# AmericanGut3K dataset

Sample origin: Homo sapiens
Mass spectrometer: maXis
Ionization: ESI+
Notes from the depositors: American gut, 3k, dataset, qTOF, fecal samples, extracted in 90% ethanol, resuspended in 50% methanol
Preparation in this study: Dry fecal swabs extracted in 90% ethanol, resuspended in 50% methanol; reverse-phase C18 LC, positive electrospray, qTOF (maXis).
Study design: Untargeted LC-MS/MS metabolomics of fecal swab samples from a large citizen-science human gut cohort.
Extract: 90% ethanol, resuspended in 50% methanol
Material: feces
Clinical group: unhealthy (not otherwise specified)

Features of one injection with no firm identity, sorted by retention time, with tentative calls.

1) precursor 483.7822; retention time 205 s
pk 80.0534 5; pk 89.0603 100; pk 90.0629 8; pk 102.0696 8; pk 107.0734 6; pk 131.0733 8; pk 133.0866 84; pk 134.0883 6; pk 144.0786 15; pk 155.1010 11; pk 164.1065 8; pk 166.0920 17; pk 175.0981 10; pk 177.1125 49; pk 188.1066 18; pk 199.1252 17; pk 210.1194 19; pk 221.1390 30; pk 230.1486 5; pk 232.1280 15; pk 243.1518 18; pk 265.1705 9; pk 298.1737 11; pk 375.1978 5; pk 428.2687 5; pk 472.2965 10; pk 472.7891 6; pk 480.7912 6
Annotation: By mass alone: 89.0603 C4H9O2+. Often a marker: 89.0603 (polyethylene glycol unit); isomers are possible.

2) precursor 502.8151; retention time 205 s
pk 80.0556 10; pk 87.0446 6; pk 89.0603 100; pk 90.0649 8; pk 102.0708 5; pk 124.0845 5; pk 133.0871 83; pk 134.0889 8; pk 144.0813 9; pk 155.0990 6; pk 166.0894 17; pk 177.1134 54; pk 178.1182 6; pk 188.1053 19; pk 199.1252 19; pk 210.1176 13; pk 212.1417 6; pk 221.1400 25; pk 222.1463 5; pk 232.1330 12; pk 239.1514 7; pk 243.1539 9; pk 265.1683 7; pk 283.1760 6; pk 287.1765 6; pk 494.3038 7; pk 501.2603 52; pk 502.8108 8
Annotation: By mass alone: 144.0813 C10H10N+, 89.0603 C4H9O2+, 87.0446 C4H7O2+. Often a marker: 89.0603 (polyethylene glycol unit); isomers are possible.

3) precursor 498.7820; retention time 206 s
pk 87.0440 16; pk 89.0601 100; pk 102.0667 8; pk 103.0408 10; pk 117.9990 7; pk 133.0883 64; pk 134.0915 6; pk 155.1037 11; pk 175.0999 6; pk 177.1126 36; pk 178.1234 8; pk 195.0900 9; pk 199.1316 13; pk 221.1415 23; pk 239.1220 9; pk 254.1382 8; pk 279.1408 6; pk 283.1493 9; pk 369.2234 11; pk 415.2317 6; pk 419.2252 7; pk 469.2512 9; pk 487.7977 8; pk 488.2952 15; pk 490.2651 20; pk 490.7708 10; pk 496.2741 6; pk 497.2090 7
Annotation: By mass alone: 89.0601 C4H9O2+, 87.0440 C4H7O2+. Often a marker: 89.0601 (polyethylene glycol unit); isomers are possible.

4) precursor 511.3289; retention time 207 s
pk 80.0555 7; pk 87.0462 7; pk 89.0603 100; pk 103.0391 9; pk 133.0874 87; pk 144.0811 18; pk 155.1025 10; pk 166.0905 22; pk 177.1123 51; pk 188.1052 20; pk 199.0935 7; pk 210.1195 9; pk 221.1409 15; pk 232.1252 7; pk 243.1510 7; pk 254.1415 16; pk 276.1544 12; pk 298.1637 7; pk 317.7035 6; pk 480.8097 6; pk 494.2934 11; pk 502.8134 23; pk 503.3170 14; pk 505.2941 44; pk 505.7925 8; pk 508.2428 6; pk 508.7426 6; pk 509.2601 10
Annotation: Best ion formula, uncertain: C28H47O8+. This scan alone may not settle the call.

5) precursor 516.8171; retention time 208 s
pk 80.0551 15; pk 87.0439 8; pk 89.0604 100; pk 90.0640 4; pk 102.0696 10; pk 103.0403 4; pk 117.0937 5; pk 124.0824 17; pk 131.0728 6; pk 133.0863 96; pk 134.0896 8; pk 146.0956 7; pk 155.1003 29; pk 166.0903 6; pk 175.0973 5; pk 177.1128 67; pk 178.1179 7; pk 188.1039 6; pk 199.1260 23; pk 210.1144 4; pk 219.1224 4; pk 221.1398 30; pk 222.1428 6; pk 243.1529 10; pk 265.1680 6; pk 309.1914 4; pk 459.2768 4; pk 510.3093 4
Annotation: By mass alone: 146.0956 C10H12N+, 89.0604 C4H9O2+, 87.0439 C4H7O2+. Often a marker: 89.0604 (polyethylene glycol unit); isomers are possible.

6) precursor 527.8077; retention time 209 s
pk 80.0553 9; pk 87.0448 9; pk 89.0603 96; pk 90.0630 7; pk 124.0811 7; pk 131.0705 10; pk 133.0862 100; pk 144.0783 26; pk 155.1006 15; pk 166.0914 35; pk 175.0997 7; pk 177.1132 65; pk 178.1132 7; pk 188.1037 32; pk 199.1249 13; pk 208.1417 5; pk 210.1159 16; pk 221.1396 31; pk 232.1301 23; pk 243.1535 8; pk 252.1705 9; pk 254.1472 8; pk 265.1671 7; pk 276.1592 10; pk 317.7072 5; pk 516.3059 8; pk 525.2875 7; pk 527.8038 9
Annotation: By mass alone: 131.0705 C6H11O3+, 89.0603 C4H9O2+, 87.0448 C4H7O2+. Often a marker: 89.0603 (polyethylene glycol unit); isomers are possible.

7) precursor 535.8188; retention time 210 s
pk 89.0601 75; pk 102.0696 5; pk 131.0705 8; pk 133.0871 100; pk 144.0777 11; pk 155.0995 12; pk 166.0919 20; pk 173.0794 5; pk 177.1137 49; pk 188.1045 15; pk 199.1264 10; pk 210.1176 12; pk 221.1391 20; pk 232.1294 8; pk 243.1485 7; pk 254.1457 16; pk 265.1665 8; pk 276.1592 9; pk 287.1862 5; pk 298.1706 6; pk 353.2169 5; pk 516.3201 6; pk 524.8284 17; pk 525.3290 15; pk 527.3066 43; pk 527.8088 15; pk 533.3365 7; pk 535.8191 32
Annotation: By mass alone: 131.0705 C6H11O3+, 89.0601 C4H9O2+. Often a marker: 89.0601 (polyethylene glycol unit); isomers are possible.

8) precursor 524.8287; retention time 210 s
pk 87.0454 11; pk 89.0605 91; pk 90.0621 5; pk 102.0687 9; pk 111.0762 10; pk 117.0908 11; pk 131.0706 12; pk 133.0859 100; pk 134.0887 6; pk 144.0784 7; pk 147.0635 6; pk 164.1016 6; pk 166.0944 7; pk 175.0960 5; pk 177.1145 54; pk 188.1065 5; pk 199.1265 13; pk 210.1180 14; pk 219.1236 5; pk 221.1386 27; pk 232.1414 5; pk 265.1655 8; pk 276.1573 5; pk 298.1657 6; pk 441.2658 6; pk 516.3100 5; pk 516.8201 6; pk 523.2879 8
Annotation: By mass alone: 131.0706 C6H11O3+, 89.0605 C4H9O2+. Often a marker: 89.0605 (polyethylene glycol unit); isomers are possible.
